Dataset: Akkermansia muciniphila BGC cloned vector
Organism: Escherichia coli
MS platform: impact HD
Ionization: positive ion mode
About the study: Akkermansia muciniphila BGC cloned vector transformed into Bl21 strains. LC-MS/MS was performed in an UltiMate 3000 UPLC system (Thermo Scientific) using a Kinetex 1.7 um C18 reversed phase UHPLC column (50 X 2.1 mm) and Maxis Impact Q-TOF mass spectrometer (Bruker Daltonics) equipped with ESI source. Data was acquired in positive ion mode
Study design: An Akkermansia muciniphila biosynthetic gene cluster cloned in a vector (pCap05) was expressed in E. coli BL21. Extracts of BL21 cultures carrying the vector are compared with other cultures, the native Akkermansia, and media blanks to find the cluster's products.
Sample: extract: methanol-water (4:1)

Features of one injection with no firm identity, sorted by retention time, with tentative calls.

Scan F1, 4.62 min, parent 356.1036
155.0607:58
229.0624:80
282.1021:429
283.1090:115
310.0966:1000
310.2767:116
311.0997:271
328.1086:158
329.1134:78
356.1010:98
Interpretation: Neutral losses: CO to 328.1086, C2H2O3 to 282.1021.

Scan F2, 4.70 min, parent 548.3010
105.0013:300 "C3H5O2S+"
130.0327:273 "C5H8NOS+"
143.0282:167 "C5H7N2OS+"
144.0129:237
189.0329:1000 "C6H9N2O3S+"
216.0317:224
316.2314:555 "C17H34NO2S+"
419.2560:161 "C23H35N2O5+ (C2H11NO3S lost)"
471.2543:149 "C23H39N2O6S+ (C2H7NO2 lost)"
473.2682:298 "C23H41N2O6S+ (C2H5NO2 lost)"
Interpretation: Ion C25H46N3O8S+, likely [M+H]+ of C25H45N3O8S; structure open. Likely class: Carboxylic acids and derivatives. A better scan would help confirm this. Confidence 0.90.
Possible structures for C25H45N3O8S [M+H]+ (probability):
CCCCCCCCCCCCOC(=O)CCSCC(NC(=O)CCC(N)C(=O)O)C(=O)NCC(=O)O (in silico) (0.16)
not listed (0.84)

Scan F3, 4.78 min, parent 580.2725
74.0074:217
130.0509:201 "C5H8NO3+"
162.0042:204
177.0334:1000
189.9998:394 "C6H8NO2S2+"
231.0439:252
348.2036:587
451.2300:728 "C20H39N2O5S2+ (C5H7NO3 lost)"
452.2339:198
505.2410:498 "C23H41N2O6S2+ (C2H5NO2 lost)"
Interpretation: Ion C25H46N3O8S2+, likely [M+H]+ of C25H45N3O8S2; structure open. Likely class: Carboxylic acids and derivatives. Confidence 0.90.

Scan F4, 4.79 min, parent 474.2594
120.9661:108
145.9972:50 "C2H6NNaO3P+"
195.0006:65
311.2587:416 "C19H35O3+ (C2H7NNaO4P lost)"
312.2628:78
351.2504:78 "C19H36NaO4+ (C2H6NO3P lost)"
413.2058:85 "C19H35NaO6P+ (C2H7NO lost)"
431.2180:1000 "C19H37NaO7P+ (C2H5N lost)"
432.2193:234
433.2125:60
Interpretation: A weak lead: LPE 16:1, C21H42NO7P, [M+Na]+. Confidence 0.52.

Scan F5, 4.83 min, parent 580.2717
74.0068:245 "C2H4NS+"
162.0051:182 "C5H8NOS2+"
177.0336:1000
189.9996:328
231.0464:208
348.2034:430
451.2296:803 "C20H39N2O5S2+ (C5H7NO3 lost)"
452.2308:188
505.2392:527 "C23H41N2O6S2+ (C2H5NO2 lost)"
506.2424:231
Interpretation: Ion C25H46N3O8S2+, likely [M+H]+ of C25H45N3O8S2; structure open. Likely class: Carboxylic acids and derivatives. Confidence 0.89.

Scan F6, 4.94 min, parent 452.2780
95.0864:51 "C7H11+"
239.2399:52
257.2483:52 "C16H33O2+ (C5H10NO5P lost)"
261.1290:49
280.2643:42 "C18H34NO+ (C3H9O6P lost)"
282.2770:33
311.2582:275 "C19H35O3+ (C2H8NO4P lost)"
312.2645:65
313.2740:1000 "C19H37O3+ (C2H6NO4P lost)"
314.2774:204
Interpretation: Ion formula C21H43NO7P+; adduct and structure open. Likely class: Glycerophospholipids. A better scan would help confirm this. Confidence 0.98.

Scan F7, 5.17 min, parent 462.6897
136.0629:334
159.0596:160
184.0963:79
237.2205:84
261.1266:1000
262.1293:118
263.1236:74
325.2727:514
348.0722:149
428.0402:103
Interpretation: Unassigned.

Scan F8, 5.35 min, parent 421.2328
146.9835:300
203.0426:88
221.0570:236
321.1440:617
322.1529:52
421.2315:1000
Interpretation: Ion C18H39NaO7P+, likely [M+Na]+ of C18H39O7P; structure open.

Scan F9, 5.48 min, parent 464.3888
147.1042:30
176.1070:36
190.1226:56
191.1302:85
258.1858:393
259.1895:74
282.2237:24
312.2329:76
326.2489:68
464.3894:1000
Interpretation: Ranked ion formulas (unconfirmed): C32H50NO+ (74% of fragment height). The first would be C32H49NO as [M+H]+. Under C32H50NO+: peaks explained: 326.2489 C22H32NO+, 312.2329 C21H30NO+, 282.2237 C20H28N+, 258.1858 C17H24NO+, 190.1226 C12H16NO+, 176.1070 C11H14NO+.

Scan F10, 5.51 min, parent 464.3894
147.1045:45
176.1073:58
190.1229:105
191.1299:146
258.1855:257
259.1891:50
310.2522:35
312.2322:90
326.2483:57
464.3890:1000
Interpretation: Unknown.

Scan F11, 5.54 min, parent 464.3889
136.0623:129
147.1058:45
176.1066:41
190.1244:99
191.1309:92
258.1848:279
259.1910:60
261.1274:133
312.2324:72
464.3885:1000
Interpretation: Unassigned.

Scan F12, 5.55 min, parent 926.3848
136.0623:124 "C5H6N5+"
159.0581:52
261.1278:64
348.0707:397
349.0718:52
397.2906:91
499.3557:1000
500.3582:309
501.3591:80
926.3820:52 "C37H66N7O14P2S+ precursor"
Interpretation: [M+H]+ of C37H65N7O14P2S; probably CCCCCCCCCCCCCCCC(=O)SCCNC(=O)CCNC(=O)C(O)C(C)(C)COP(=O)(O)OP(=O)(O)OCC1OC(n2cnc3c(N)ncnc32)C(O)C1O or a near isomer. Likely class: Fatty Acyls. Confidence 0.78.
Possible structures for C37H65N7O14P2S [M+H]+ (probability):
CCCCCCCCCCCCCCCC(=O)SCCNC(=O)CCNC(=O)C(O)C(C)(C)COP(=O)(O)OP(=O)(O)OCC1OC(n2cnc3c(N)ncnc32)C(O)C1O (0.78)
not listed (0.22)

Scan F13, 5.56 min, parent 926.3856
136.0620:139 "C5H6N5+"
159.0599:58 "C6H11N2OS+"
261.1254:79
348.0705:392
397.2878:147
497.3436:58
499.3569:1000
500.3593:323
501.3536:81
926.3878:68 "C37H66N7O14P2S+ precursor"
Interpretation: [M+H]+ of C37H65N7O14P2S; probably CCCCCCCCCCCCCCCC(=O)SCCNC(=O)CCNC(=O)C(O)C(C)(C)COP(=O)(O)OP(=O)(O)OCC1OC(n2cnc3c(N)ncnc32)C(O)C1O or a near isomer. Likely class: Fatty Acyls. Confidence 0.78.
Possible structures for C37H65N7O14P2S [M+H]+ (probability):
CCCCCCCCCCCCCCCC(=O)SCCNC(=O)CCNC(=O)C(O)C(C)(C)COP(=O)(O)OP(=O)(O)OCC1OC(n2cnc3c(N)ncnc32)C(O)C1O (0.78)
not listed (0.22)

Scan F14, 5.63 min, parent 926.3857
136.0617:162
159.0593:71 "C6H11N2OS+"
261.1275:51
348.0705:353
397.2904:130
398.2959:47
499.3561:1000
500.3604:296
501.3583:109
926.3832:62 "C37H66N7O14P2S+ precursor"
Interpretation: [M+H]+ of C37H65N7O14P2S; probably CCCCCCCCCCCCCCCC(=O)SCCNC(=O)CCNC(=O)C(O)C(C)(C)COP(=O)(O)OP(=O)(O)OCC1OC(n2cnc3c(N)ncnc32)C(O)C1O or a near isomer. Likely class: Fatty Acyls. Confidence 0.78.
Possible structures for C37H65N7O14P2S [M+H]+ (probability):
CCCCCCCCCCCCCCCC(=O)SCCNC(=O)CCNC(=O)C(O)C(C)(C)COP(=O)(O)OP(=O)(O)OCC1OC(n2cnc3c(N)ncnc32)C(O)C1O (0.78)
not listed (0.22)

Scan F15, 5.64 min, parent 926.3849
136.0626:120 "C5H6N5+"
159.0593:87 "C6H11N2OS+"
261.1260:82
348.0696:343
349.0749:46
397.2897:125
499.3562:1000
500.3597:370
501.3575:111
926.3814:62 "C37H66N7O14P2S+ precursor"
Interpretation: [M+H]+ of C37H65N7O14P2S; probably CCCCCCCCCCCCCCCC(=O)SCCNC(=O)CCNC(=O)C(O)C(C)(C)COP(=O)(O)OP(=O)(O)OCC1OC(n2cnc3c(N)ncnc32)C(O)C1O or a near isomer. Likely class: Fatty Acyls. Confidence 0.78.
Possible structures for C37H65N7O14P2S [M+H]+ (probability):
CCCCCCCCCCCCCCCC(=O)SCCNC(=O)CCNC(=O)C(O)C(C)(C)COP(=O)(O)OP(=O)(O)OCC1OC(n2cnc3c(N)ncnc32)C(O)C1O (0.78)
not listed (0.22)
